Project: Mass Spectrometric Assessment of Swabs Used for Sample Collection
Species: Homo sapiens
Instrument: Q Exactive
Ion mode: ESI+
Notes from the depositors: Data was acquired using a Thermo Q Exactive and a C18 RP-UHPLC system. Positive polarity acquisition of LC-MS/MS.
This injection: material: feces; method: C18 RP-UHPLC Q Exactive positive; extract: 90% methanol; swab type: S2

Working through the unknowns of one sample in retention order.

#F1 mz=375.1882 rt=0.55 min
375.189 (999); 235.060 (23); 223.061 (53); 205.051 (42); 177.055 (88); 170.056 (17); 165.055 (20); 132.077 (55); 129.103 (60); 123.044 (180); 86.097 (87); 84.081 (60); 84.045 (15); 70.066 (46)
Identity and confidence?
C15H27N4O7+; most likely C15H26N4O7 as [M+H]+. No structure assigned. This scan alone may not settle the call. (p = 0.72).
Peak assignments: 375.189 = C15H27N4O7+ precursor; 235.060 = C12H11O5+; 177.055 = C10H9O3+; 170.056 = C6H8N3O3+; 165.055 = C9H9O3+; 132.077 = C4H10N3O2+; 129.103 = C6H13N2O+; 123.044 = C7H7O2+; 86.097 = C5H12N+; 84.081 = C5H10N+; 84.045 = C4H6NO+; 70.066 = C4H8N+

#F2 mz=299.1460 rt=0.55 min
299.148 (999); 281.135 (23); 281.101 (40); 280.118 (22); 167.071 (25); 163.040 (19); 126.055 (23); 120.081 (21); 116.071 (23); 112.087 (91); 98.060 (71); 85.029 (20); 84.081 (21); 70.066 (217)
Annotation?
Ranked ion formulas (unconfirmed): C11H19N6O4+ (86% of fragment height). Top candidate: [M+H]+ of C11H18N6O4. Under C11H19N6O4+: main product ions: 281.135 C11H17N6O3+, 126.055 C6H8NO2+, 120.081 C8H10N+, 116.071 C5H10NO2+, 112.087 C5H10N3+, 98.060 C5H8NO+, 85.029 C4H5O2+, 84.081 C5H10N+, 70.066 C4H8N+. Neutral losses: H2O to 281.135.

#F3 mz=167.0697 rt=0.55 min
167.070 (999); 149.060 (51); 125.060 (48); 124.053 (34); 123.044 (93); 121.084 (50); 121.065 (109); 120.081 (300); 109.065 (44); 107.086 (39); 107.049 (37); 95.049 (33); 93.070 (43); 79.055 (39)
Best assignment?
Neutral losses: H2O to 149.060, C2H2O to 125.060, CH2O2 to 121.065, C2H2O3 to 93.070. Fragments with one fitting formula: 125.060 C7H9O2+, 123.044 C7H7O2+, 121.065 C8H9O+, 109.065 C7H9O+, 107.086 C8H11+, 107.049 C7H7O+, 95.049 C6H7O+, 93.070 C7H9+, 79.055 C6H7+.
